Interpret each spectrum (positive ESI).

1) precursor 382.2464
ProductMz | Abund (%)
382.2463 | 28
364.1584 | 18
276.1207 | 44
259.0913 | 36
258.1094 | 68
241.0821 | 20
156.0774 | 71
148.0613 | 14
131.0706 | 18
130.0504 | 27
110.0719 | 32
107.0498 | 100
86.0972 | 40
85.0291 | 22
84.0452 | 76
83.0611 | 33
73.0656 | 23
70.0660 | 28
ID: Low-mass fragments fit 156.0774 C6H10N3O2+, 130.0504 C5H8NO3+, 110.0719 C5H8N3+, 107.0498 C7H7O+, 86.0972 C5H12N+, 84.0452 C4H6NO+, 83.0611 C4H7N2+, 73.0656 C4H9O+. Often a marker: 110.0719 (histidine immonium), 86.0972 (leucine or isoleucine immonium), 84.0452 (glutamate or glutamine fragment); isomers are possible. Retention 133 s.

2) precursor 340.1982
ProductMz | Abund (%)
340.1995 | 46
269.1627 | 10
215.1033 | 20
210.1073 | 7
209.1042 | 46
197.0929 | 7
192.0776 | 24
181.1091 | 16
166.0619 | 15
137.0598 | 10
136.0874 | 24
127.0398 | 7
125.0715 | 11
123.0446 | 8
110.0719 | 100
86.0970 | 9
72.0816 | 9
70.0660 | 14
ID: Assigned ions: 209.1042 C9H13N4O2+, 110.0719 C5H8N3+. Tentatively CC(C)CC(NC(=O)C(Cc1cnc[nH]1)NC(=O)C(C)N)C(=O)O or a related isomer (C15H25N5O4, [M+H]+). Estimated probability 0.50. Retention 136 s.

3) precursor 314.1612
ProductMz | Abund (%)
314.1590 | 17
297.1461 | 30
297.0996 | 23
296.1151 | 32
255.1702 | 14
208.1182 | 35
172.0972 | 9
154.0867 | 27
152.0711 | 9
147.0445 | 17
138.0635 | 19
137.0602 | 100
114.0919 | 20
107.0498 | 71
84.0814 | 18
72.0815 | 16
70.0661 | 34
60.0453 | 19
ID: Low-mass fragments fit 154.0867 C8H12NO2+, 152.0711 C8H10NO2+, 114.0919 C6H12NO+, 107.0498 C7H7O+, 84.0814 C5H10N+, 72.0815 C4H10N+. Often a marker: 84.0814 (lysine or pipecolate immonium); isomers are possible. Retention 133 s.

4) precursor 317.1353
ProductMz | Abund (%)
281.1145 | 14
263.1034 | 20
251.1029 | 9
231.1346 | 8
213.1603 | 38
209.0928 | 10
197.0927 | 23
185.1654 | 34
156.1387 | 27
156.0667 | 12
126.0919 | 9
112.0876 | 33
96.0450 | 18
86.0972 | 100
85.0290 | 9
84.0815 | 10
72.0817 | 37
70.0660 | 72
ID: Neutral losses: 2 H2O to 281.1145, 3 H2O to 263.1034. Low-mass fragments fit 156.1387 C9H18NO+, 156.0667 C7H10NO3+, 126.0919 C7H12NO+, 112.0876 C5H10N3+, 96.0450 C5H6NO+, 86.0972 C5H12N+, 84.0815 C5H10N+, 70.0660 C4H8N+. Often a marker: 86.0972 (leucine or isoleucine immonium), 70.0660 (proline immonium); isomers are possible. Ranked ion formulas (unconfirmed): C13H21N2O7+ (84% of fragment height). Retention 132 s.

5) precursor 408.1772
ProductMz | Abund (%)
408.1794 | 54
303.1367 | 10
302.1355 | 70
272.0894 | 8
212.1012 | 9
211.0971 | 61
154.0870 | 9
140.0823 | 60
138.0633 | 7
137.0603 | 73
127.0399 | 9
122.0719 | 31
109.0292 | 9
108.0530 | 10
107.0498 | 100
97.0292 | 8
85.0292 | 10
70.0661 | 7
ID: Ranked ion formulas (unconfirmed): C19H26N3O7+ (85% of fragment height). Top candidate: [M+H]+ of C19H25N3O7. If C19H26N3O7+: fragment formulas: 137.0603 C8H9O2+, 107.0498 C7H7O+. Retention 136 s.

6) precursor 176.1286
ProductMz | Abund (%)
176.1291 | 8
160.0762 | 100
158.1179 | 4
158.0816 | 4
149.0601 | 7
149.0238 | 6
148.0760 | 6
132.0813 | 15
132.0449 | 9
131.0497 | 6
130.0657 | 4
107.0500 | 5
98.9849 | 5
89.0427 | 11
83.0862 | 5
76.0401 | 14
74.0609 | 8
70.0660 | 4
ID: Ion C8H18NO3+, likely [M+H]+ of C8H17NO3; structure open. Much of the strong signal is not assigned to this ion. Retention 132 s.

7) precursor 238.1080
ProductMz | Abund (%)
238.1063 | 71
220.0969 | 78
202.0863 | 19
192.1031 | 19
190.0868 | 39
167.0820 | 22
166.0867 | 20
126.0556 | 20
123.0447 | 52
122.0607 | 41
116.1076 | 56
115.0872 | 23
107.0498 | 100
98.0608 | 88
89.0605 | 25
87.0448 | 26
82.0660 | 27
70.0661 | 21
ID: Neutral losses: CH2O2 to 192.1031. Low-mass fragments fit 123.0447 C7H7O2+, 122.0607 C7H8NO+, 116.1076 C6H14NO+, 107.0498 C7H7O+, 98.0608 C5H8NO+, 89.0605 C4H9O2+, 87.0448 C4H7O2+, 82.0660 C5H8N+. Often a marker: 89.0605 (polyethylene glycol unit); isomers are possible. Retention 135 s.

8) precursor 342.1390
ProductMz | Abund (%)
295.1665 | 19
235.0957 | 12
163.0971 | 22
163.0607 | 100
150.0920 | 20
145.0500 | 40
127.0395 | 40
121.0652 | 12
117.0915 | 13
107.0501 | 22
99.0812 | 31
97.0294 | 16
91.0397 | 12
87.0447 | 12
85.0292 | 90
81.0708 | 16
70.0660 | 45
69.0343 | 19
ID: Low-mass fragments fit 163.0971 C7H15O4+, 163.0607 C6H11O5+, 150.0920 C9H12NO+, 127.0395 C6H7O3+, 107.0501 C7H7O+, 99.0812 C6H11O+, 85.0292 C4H5O2+, 69.0343 C4H5O+. Often a marker: 163.0607 (hexose oxonium); isomers are possible. Retention 134 s.

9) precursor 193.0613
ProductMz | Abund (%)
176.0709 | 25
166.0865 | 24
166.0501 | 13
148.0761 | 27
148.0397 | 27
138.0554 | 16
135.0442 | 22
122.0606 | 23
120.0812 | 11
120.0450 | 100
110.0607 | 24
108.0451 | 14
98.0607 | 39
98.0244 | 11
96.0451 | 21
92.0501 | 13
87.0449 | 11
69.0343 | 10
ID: Neutral losses: HCN to 166.0501, CH3NO to 148.0397. Low-mass fragments fit 148.0397 C8H6NO2+, 138.0554 C7H8NO2+, 122.0606 C7H8NO+, 110.0607 C6H8NO+, 108.0451 C6H6NO+, 98.0607 C5H8NO+, 96.0451 C5H6NO+, 92.0501 C6H6N+. Ranked ion formulas (unconfirmed): C9H9N2O3+ (70% of fragment height). Top candidate: [M+H]+ of C9H8N2O3. Retention 135 s.

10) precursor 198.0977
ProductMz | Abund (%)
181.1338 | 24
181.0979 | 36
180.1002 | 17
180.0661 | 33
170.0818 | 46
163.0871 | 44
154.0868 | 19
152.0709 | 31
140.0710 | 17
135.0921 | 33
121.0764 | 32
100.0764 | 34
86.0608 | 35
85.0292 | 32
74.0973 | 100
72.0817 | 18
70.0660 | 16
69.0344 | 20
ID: Ion formula probably C6H16NO6+. This scan alone may not settle the call. Much of the strong signal is not assigned to this ion. Retention 135 s.

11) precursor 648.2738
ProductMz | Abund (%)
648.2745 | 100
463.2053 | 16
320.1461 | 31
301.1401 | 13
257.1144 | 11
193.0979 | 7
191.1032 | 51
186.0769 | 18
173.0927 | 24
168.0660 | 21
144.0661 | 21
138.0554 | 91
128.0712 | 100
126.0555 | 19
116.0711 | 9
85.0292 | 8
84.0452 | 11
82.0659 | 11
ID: Ion C26H42N5O14+, likely [M+H]+ of C26H41N5O14; structure open. Estimated probability 0.78. Retention 132 s.
Ranked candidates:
- CC(=O)NC1C2OCC(O2)C(O)C1OC(C)C(=O)NC(C)C(=O)NC(CCC(=O)NC(CCCC(N)C(=O)O)C(=O)O)C(=O)O as [M+H]+: 21%
- CC(=O)NC1C(O)OC(CO)C(O)C1OC(C)C(=O)NC(C)C(=O)NC(CCC(=O)NC(CCCC(N)C(=O)O)C(=O)O)C(=O)O as [M+H-H2O]+: 13%
- other: 66%

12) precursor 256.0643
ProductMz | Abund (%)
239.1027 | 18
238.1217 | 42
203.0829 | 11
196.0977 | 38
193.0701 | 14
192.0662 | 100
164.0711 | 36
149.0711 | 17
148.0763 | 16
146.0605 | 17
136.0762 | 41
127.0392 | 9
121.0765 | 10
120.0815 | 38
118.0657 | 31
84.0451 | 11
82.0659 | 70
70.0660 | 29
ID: Low-mass fragments fit 146.0605 C9H8NO+, 136.0762 C8H10NO+, 127.0392 C6H7O3+, 120.0815 C8H10N+, 118.0657 C8H8N+, 84.0451 C4H6NO+, 82.0659 C5H8N+. Often a marker: 136.0762 (tyrosine immonium), 120.0815 (phenylalanine immonium); isomers are possible. Retention 135 s.

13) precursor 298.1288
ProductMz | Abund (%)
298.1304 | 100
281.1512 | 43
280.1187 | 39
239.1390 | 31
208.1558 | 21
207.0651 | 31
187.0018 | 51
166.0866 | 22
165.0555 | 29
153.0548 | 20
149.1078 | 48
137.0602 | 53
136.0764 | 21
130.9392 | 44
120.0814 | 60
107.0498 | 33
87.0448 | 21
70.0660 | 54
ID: Neutral losses: H2O to 280.1187, C3H9NO2 to 207.0651, C5H8O4 to 166.0866, C6H10O5 to 136.0764. Ion formula probably C14H20NO6+. Estimated probability 0.55. Retention 132 s.

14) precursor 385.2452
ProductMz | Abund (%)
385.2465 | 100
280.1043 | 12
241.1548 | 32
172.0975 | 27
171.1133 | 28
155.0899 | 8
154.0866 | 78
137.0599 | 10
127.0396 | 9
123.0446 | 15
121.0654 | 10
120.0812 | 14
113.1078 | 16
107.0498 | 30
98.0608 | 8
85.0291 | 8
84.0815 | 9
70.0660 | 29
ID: Ion formula probably C18H33N4O5+. This spectrum alone may not be enough to confirm it. Estimated probability 0.67. Retention 137 s.

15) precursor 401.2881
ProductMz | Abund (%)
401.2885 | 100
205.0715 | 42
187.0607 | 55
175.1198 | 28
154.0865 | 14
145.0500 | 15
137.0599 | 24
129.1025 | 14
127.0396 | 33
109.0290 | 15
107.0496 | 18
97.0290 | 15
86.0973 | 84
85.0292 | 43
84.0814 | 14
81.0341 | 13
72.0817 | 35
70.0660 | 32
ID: Low-mass fragments fit 145.0500 C6H9O4+, 129.1025 C6H13N2O+, 127.0396 C6H7O3+, 109.0290 C6H5O2+, 107.0496 C7H7O+, 97.0290 C5H5O2+, 86.0973 C5H12N+, 85.0292 C4H5O2+. Often a marker: 86.0973 (leucine or isoleucine immonium); isomers are possible. Retention 136 s.

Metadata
Organism or sample type: Cyrtopodium glutiniferum
MS platform: Q Exactive Plus
Preparation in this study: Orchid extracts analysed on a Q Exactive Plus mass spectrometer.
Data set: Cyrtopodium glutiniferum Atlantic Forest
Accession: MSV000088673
